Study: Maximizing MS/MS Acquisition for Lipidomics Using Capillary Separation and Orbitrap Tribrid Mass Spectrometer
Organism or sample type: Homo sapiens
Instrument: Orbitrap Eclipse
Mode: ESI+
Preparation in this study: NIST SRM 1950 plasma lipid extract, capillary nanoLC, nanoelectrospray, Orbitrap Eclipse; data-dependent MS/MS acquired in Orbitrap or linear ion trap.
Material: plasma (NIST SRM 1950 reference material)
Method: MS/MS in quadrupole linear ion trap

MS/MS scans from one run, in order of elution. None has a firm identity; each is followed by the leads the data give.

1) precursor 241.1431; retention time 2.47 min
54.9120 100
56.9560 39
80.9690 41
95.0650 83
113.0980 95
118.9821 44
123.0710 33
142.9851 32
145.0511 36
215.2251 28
No formula scored well. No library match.

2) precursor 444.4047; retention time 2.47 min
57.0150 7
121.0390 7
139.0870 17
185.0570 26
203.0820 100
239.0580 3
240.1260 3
Composition C26H54NO4+; not identified further. A better scan would help confirm this. Much of the strong signal is not assigned to this ion.

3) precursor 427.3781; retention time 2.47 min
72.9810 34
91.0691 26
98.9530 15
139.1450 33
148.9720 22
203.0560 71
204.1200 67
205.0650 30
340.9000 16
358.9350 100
Tentative composition C26H51O4+. Much of the strong signal is not assigned to this ion.

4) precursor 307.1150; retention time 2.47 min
56.9770 10
58.9580 14
83.1180 7
99.0501 11
121.0650 100 C8H9O+
123.1410 8
148.9460 10
162.9341 7
213.0980 51
289.1230 7
Tentative composition C14H20NaO6+. Another ion of the same compound would help confirm this.

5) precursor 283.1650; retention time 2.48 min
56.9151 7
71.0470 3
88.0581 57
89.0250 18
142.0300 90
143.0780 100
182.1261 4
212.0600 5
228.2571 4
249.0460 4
Tentative composition C14H23N2O4+. A better scan would help confirm this. Much of the strong signal is not assigned to this ion.

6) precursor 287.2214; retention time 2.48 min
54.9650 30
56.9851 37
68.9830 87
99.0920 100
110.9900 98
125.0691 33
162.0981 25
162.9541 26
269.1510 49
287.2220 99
Tentative composition C16H31O4+. A better scan would help confirm this. Much of the strong signal is not assigned to this ion.

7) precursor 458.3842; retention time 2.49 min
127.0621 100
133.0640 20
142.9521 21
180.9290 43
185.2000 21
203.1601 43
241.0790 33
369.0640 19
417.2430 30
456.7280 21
No formula scored well. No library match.

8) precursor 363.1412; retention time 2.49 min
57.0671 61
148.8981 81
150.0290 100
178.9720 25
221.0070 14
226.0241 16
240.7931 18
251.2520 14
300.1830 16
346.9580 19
Tentative composition C17H24NaO7+. Much of the strong signal is not assigned to this ion.

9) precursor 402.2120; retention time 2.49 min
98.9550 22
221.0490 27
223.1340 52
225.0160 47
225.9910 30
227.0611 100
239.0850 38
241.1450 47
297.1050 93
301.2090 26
Likely siloxane background ion. A better scan would help confirm this.

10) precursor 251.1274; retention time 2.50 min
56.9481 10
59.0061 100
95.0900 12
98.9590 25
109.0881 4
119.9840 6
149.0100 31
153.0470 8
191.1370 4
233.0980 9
Tentative composition C14H19O4+. A better scan would help confirm this. Much of the strong signal is not assigned to this ion.

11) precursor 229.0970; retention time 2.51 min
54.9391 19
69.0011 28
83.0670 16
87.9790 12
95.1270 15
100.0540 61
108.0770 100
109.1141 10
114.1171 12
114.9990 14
Mass differences fit C5H7NO3 to 100.0540. No formula scored well. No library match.

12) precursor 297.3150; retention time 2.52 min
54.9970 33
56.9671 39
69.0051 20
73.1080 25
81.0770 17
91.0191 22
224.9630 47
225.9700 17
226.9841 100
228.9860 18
No formula scored well. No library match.

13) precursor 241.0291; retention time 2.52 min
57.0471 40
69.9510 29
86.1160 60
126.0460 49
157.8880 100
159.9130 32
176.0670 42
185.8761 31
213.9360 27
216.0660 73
No formula scored well. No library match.

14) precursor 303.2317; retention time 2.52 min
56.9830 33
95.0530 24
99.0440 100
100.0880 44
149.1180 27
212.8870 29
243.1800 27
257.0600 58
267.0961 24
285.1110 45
Tentative composition C20H31O2+. Much of the strong signal is not assigned to this ion.

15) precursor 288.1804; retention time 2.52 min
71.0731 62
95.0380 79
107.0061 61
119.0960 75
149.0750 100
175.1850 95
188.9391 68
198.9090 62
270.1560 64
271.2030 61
No formula scored well. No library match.

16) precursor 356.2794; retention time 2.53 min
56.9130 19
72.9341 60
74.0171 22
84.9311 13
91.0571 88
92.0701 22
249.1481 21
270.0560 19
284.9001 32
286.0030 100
Tentative composition C20H38NO4+. Much of the strong signal is not assigned to this ion.

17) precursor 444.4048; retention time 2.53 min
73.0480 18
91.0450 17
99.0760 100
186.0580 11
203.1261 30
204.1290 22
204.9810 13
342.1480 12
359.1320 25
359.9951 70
Tentative composition C26H54NO4+. Much of the strong signal is not assigned to this ion.

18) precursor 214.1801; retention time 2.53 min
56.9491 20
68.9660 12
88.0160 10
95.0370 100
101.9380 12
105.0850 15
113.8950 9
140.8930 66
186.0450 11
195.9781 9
Tentative composition C12H24NO2+.

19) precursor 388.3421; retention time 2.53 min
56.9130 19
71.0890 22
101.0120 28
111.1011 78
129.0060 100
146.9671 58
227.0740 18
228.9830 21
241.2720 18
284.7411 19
Tentative composition C22H46NO4+. Much of the strong signal is not assigned to this ion.

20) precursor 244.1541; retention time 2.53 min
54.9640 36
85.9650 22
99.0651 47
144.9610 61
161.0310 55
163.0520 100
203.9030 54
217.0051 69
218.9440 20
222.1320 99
Tentative composition C12H22NO4+. A better scan would help confirm this. Much of the strong signal is not assigned to this ion.

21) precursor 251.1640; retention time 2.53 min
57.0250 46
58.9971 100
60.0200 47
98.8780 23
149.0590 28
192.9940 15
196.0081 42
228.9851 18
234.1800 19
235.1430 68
Tentative composition C15H23O3+. Another ion of the same compound would help confirm this. Much of the strong signal is not assigned to this ion.

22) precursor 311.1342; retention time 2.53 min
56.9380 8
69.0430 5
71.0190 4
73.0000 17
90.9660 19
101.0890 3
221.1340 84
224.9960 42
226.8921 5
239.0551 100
Likely siloxane background ion. A better scan would help confirm this.

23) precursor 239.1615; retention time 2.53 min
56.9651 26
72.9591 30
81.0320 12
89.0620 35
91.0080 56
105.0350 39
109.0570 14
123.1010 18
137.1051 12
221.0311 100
No formula scored well. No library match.

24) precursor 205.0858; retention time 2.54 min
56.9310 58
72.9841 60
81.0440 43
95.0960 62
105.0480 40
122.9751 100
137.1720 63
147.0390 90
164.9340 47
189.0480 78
Tentative composition C12H13O3+. A better scan would help confirm this. Much of the strong signal is not assigned to this ion.

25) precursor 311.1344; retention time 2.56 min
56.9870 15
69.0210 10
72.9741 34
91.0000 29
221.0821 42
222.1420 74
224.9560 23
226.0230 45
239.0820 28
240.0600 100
Likely siloxane background ion. A better scan would help confirm this.

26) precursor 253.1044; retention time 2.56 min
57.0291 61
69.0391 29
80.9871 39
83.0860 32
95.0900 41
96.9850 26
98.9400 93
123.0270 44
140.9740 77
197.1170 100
No formula scored well. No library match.

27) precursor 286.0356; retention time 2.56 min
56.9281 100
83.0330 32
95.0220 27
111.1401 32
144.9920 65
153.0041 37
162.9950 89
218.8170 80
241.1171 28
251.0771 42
No formula scored well. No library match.

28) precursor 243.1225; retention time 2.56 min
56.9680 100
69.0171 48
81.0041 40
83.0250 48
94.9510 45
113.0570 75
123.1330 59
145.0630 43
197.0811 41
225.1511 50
Mass differences fit C2H6O to 197.0811. No formula scored well. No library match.

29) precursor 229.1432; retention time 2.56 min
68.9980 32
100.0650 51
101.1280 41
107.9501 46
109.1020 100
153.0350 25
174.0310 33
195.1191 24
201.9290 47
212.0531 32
Tentative composition C12H21O4+. Another ion of the same compound would help confirm this. Much of the strong signal is not assigned to this ion.

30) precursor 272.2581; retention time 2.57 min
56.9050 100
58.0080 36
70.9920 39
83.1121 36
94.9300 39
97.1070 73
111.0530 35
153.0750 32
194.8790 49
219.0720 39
Tentative composition C16H34NO2+. Much of the strong signal is not assigned to this ion.
